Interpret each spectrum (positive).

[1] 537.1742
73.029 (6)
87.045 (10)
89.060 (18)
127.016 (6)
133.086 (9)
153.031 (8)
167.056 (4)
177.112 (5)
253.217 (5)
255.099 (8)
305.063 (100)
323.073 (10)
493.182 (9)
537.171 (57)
Low-mass fragments fit 133.086 C6H13O3+, 89.060 C4H9O2+, 87.045 C4H7O2+. Often a marker: 89.060 (polyethylene glycol unit); isomers are possible. CE 27.5.

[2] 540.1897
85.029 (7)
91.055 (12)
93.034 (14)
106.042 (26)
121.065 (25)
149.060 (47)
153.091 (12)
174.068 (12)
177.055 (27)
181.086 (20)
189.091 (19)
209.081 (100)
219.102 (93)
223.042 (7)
Low-mass fragments fit 121.065 C8H9O+, 93.034 C6H5O+, 91.055 C7H7+. Candidate ion formulas, none certain: C25H34NO10S+ (100% of fragment height); C19H35NNaO15+ (100% of fragment height). CE 27.5.

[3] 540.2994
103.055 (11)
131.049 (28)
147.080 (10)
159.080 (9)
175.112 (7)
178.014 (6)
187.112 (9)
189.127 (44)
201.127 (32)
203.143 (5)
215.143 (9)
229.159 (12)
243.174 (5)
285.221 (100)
Candidate ion formulas, none certain: C28H46NO7S+ (88% of fragment height). If C28H46NO7S+: fragment formulas: 285.221 C20H29O+, 189.127 C13H17O+. CE 27.5.

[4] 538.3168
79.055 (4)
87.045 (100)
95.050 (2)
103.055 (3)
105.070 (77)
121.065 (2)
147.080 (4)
Candidate ion formulas, none certain: C32H44NO6+ (92% of fragment height). If C32H44NO6+: peaks explained: 105.070 C8H9+, 87.045 C4H7O2+. CE 27.5.

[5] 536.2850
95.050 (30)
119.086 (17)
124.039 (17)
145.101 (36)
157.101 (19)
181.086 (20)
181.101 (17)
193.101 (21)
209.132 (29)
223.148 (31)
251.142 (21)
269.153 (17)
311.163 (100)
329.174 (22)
Peaks explained: 311.163 C20H23O3+, 223.148 C17H19+, 145.101 C11H13+, 95.050 C6H7O+. Tentative composition C28H42NO9+. CE 27.5.

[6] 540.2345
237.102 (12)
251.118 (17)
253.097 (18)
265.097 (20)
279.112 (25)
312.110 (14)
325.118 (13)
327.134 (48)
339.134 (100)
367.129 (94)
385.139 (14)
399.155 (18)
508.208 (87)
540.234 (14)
Losses from the precursor: CH4O to 508.208. Candidate ion formulas, none certain: C28H34N3O8+ (94% of fragment height). CE 27.5.

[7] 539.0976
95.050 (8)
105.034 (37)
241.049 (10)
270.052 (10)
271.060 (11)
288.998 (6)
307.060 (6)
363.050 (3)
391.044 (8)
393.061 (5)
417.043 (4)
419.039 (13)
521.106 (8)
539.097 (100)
Peaks explained: 391.044 C21H11O8+, 271.060 C15H11O5+, 241.049 C14H9O4+, 105.034 C7H5O+. [M+H]+ of C30H18O10; best candidate, uncertain: 8,8''-Bibaicalein, O=c1cc(-c2ccccc2)oc2c(-c3c(O)c(O)c(O)c4c(=O)cc(-c5ccccc5)oc34)c(O)c(O)c(O)c12. Likely class: Flavonoids. CE 27.5.
Chance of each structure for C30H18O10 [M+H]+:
  8,8''-Bibaicalein, O=c1cc(-c2ccccc2)oc2c(-c3c(O)c(O)c(O)c4c(=O)cc(-c5ccccc5)oc34)c(O)c(O)c(O)c12 63%
  something else 37%

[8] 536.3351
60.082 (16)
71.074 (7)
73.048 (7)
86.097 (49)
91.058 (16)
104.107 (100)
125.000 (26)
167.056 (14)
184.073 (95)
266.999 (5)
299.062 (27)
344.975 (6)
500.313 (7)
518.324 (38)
Losses from the precursor: H2O to 518.324. Assigned ions: 184.073 C5H15NO4P+, 104.107 C5H14NO+, 86.097 C5H12N+. Tentatively the lipid LPC 18:2;O (C26H50NO8P, [M+H]+). CE 27.5.

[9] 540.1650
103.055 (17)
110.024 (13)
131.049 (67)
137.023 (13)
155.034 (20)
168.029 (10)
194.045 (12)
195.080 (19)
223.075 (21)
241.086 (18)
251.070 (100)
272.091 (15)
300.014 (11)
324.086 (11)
Candidate ion formulas, none certain: C31H26NO8+ (93% of fragment height); C23H30N3O10S+ (97% of fragment height). If right, neutral C31H25NO8, [M+H]+. If C31H26NO8+: fragments: 251.070 C16H11O3+, 131.049 C9H7O+. CE 27.5.

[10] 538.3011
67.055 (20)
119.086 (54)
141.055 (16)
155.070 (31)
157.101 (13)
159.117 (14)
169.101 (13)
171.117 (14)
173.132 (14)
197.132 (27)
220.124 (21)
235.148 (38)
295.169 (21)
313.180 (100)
Fragment formulas: 313.180 C20H25O3+, 295.169 C20H23O2+, 235.148 C18H19+, 197.132 C15H17+, 155.070 C8H11O3+, 119.086 C9H11+. [M+NH4]+ of C28H40O9; a weak lead is Scutebata E, CC(=O)OC1C(OC(C)=O)C2(C)OC3(CCC2(C)C2C(OC(=O)C(C)C)CC=C(C)C12C)COC(=O)C3 or something close to it. CE 27.5.
Chance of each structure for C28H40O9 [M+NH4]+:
  Scutebata E, CC(=O)OC1C(OC(C)=O)C2(C)OC3(CCC2(C)C2C(OC(=O)C(C)C)CC=C(C)C12C)COC(=O)C3 10%
  something else 90%

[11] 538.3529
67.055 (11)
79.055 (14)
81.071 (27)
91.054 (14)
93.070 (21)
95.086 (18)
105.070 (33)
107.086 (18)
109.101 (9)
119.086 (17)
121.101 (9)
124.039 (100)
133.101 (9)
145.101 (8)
Low-mass fragments fit 124.039 C6H6NO2+, 105.070 C8H9+, 81.071 C6H9+. Candidate ion formulas, none certain: C33H48NO5+ (81% of fragment height). CE 27.5.

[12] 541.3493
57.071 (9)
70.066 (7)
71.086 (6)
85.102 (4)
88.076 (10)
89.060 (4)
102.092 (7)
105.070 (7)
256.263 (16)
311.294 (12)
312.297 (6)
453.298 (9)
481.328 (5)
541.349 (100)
Losses from the precursor: C2H4O2 to 481.328. Low-mass fragments fit 105.070 C8H9+, 102.092 C5H12NO+, 88.076 C4H10NO+. CE 27.5.

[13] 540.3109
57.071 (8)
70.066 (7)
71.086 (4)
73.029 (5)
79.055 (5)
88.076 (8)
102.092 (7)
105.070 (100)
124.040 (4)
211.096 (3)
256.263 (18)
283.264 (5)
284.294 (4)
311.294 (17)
Candidate ion formulas, none certain: C35H42NO4+ (83% of fragment height). If C35H42NO4+: fragments: 105.070 C8H9+, 88.076 C4H10NO+, 57.071 C4H9+. CE 27.5.

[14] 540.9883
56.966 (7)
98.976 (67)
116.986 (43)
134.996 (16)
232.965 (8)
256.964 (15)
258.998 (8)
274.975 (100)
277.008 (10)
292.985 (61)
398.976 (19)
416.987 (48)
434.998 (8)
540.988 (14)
Likely inorganic or metal-containing ion. CE 27.5.

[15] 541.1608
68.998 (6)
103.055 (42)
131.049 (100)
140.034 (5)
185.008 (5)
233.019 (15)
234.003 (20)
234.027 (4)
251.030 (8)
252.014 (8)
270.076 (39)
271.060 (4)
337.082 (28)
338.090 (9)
Fragment formulas: 337.082 C18H13N2O5+, 270.076 C15H12NO4+, 131.049 C9H7O+, 103.055 C8H7+. Tentative composition C30H25N2O8+. CE 27.5.

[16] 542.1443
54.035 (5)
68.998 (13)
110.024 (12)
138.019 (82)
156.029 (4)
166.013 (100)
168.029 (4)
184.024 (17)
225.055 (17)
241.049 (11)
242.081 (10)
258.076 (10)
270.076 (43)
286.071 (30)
Candidate ion formulas, none certain: C30H24NO9+ (92% of fragment height). If right, neutral C30H23NO9, [M+H]+. If C30H24NO9+: fragment formulas: 286.071 C15H12NO5+, 270.076 C15H12NO4+, 166.013 C7H4NO4+, 138.019 C6H4NO3+. CE 27.5.

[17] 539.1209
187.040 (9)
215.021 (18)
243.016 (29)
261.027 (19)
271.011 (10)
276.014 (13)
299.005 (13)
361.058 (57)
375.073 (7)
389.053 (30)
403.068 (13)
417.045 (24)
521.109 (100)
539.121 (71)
Candidate ion formulas, none certain: C23H22F3N4O6S+ (97% of fragment height). CE 27.5.

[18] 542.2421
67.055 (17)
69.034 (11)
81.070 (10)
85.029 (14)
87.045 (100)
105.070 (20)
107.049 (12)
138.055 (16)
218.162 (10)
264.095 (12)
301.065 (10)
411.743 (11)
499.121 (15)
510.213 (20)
Low-mass fragments fit 105.070 C8H9+, 87.045 C4H7O2+, 85.029 C4H5O2+. CE 27.5.

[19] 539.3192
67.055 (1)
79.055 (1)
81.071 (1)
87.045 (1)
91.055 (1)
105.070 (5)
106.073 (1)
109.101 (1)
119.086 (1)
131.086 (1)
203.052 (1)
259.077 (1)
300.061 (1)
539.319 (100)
Low-mass fragments fit 131.086 C10H11+, 105.070 C8H9+, 91.055 C7H7+. CE 27.5.

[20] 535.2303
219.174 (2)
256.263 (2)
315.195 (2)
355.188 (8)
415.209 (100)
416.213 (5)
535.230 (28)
Main product ions: 415.209 C22H32NaO6+, 355.188 C20H28NaO4+. Tentative composition C29H36NaO8+. CE 27.5.

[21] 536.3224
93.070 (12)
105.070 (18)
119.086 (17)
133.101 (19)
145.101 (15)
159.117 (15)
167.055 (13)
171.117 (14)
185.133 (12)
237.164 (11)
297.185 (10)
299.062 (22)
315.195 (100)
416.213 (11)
Low-mass fragments fit 133.101 C10H13+, 119.086 C9H11+, 105.070 C8H9+. CE 27.5.

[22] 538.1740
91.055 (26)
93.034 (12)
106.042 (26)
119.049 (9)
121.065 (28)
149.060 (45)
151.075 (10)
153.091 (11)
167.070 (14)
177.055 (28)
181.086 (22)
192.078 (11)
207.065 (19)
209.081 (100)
Low-mass fragments fit 121.065 C8H9O+, 93.034 C6H5O+, 91.055 C7H7+. Often a marker: 91.055 (benzyl or tropylium); isomers are possible. Candidate ion formulas, none certain: C25H32NO10S+ (100% of fragment height); C19H33NNaO15+ (100% of fragment height). CE 27.5.

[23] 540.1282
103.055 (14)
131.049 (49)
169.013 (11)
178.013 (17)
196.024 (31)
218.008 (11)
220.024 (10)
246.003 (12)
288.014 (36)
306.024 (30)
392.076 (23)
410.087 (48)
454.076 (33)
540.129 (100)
Low-mass fragments fit 103.055 C8H7+. Candidate ion formulas, none certain: C30H22NO9+ (93% of fragment height). CE 27.5.

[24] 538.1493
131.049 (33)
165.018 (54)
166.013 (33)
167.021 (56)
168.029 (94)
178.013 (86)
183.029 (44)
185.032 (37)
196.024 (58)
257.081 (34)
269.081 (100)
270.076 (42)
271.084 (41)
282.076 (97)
Candidate ion formulas, none certain: C31H24NO8+ (97% of fragment height); C23H28N3O10S+ (97% of fragment height). If right, neutral C31H23NO8, [M+H]+. CE 27.5.

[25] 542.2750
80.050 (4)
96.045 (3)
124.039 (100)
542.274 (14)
Tentative composition C30H40NO8+. CE 27.5.

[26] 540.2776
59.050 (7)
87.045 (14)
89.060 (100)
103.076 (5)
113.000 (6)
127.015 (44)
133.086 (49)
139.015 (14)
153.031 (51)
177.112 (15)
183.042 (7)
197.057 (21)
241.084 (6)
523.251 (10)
Low-mass fragments fit 133.086 C6H13O3+, 89.060 C4H9O2+, 87.045 C4H7O2+. Often a marker: 133.086 (polyethylene glycol unit), 89.060 (polyethylene glycol unit); isomers are possible. Candidate ion formulas, none certain: C25H43NNaO10+ (93% of fragment height). CE 27.5.

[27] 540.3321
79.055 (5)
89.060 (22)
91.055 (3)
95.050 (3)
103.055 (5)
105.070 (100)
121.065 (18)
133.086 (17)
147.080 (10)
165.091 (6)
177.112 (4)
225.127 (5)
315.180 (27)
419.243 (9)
Low-mass fragments fit 121.065 C8H9O+, 105.070 C8H9+, 89.060 C4H9O2+. Often a marker: 89.060 (polyethylene glycol unit); isomers are possible. CE 27.5.

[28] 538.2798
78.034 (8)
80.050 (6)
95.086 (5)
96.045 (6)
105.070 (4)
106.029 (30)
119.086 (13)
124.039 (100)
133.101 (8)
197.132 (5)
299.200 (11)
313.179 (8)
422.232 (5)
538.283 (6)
Main product ions: 299.200 C20H27O2+, 133.101 C10H13+, 124.039 C6H6NO2+, 119.086 C9H11+, 106.029 C6H4NO+, 78.034 C5H4N+. Ion C31H40NO7+, likely [M+H]+ of C31H39NO7; structure open. CE 27.5.

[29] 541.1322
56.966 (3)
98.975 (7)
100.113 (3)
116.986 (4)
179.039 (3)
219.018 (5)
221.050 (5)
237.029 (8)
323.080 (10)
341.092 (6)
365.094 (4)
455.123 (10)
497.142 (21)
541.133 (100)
Losses from the precursor: CO2 to 497.142. Low-mass fragments fit 100.113 C6H14N+. CE 27.5.

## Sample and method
Species named by the depositors: Scutellaria barbata
Instrument: Q Exactive
Data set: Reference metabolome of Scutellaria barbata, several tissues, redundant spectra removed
